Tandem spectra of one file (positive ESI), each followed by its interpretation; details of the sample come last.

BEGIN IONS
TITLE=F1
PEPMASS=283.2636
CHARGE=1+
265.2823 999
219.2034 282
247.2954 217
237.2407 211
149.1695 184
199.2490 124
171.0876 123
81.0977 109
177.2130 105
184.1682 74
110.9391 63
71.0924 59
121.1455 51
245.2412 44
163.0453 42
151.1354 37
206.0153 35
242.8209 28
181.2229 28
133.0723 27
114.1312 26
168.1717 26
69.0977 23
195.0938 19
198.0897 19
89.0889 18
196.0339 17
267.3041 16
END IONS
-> Best ion formula, uncertain: C18H35O2+. Much of the strong signal is not assigned to this ion. Retention 647 s.

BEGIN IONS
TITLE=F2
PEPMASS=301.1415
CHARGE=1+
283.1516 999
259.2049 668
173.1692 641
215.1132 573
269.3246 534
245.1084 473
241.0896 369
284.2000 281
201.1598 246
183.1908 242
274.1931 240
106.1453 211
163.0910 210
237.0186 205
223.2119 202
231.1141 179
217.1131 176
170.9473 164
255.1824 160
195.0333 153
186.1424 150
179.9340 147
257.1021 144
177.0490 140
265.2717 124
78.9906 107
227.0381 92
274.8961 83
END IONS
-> The ion is C16H22NaO4+. Another ion of the same compound would help confirm this. Retention 664 s.

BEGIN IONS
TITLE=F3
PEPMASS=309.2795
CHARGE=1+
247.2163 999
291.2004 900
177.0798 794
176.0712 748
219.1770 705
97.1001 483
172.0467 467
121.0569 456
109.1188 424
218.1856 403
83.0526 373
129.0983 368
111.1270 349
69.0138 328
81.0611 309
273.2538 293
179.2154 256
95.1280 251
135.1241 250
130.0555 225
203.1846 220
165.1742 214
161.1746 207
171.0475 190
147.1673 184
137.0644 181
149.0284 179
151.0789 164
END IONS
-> Best ion formula, uncertain: C20H37O2+. Much of the strong signal is not assigned to this ion. Retention 665 s.

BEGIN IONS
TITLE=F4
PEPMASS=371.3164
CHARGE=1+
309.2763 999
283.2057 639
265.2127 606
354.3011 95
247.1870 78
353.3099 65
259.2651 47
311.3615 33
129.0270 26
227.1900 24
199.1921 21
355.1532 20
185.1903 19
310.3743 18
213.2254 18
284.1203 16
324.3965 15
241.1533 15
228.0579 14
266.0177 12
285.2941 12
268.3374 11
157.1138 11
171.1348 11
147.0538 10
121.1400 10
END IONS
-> The ion is C22H43O4+. A better scan would help confirm this. Much of the strong signal is not assigned to this ion. Retention 666 s.

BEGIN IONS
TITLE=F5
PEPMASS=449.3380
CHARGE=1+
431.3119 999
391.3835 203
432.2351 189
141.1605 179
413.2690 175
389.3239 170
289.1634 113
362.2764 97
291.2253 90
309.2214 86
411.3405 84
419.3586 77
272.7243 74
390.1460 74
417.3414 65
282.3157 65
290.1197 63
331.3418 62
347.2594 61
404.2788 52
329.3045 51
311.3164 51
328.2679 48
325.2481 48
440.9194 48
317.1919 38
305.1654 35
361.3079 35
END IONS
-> Best ion formula, uncertain: C26H45N2O4+. A better scan would help confirm this. Much of the strong signal is not assigned to this ion. Retention 673 s.

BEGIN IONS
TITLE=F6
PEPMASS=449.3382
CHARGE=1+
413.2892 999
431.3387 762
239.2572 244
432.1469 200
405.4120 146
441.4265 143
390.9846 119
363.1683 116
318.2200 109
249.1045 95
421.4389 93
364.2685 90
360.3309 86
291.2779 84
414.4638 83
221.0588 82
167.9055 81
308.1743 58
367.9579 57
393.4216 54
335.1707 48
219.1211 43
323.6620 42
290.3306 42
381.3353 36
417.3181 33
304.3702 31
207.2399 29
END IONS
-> Best ion formula, uncertain: C26H45N2O4+. A better scan would help confirm this. Much of the strong signal is not assigned to this ion. Retention 692 s.

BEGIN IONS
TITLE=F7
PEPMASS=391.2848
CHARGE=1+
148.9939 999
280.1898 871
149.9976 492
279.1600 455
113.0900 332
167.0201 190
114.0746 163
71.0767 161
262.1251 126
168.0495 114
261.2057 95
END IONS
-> Best ion formula, uncertain: C24H39O4+. Much of the strong signal is not assigned to this ion. Retention 700 s.

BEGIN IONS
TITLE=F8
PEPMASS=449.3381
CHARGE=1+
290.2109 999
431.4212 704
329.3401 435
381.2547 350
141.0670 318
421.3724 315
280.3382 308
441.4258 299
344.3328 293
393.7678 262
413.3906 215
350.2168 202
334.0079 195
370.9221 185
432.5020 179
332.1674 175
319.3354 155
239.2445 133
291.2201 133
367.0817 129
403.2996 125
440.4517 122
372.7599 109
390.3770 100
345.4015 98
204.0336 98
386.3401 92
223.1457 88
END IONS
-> Best ion formula, uncertain: C26H45N2O4+. Much of the strong signal is not assigned to this ion. Retention 700 s.

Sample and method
Sample origin: Homo sapiens
Mass spectrometer: LTQ Orbitrap Velos
Study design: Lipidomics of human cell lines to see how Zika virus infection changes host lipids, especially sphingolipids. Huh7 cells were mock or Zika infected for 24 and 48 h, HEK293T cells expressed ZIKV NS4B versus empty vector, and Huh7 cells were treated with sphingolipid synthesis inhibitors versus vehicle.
Strain: HEK293T cell line
Method: positive ion mode lipidomics, LC-MS/MS
Genotype: ZIKV NS4B expression
Material: cultured cells (lipid extract)
Study: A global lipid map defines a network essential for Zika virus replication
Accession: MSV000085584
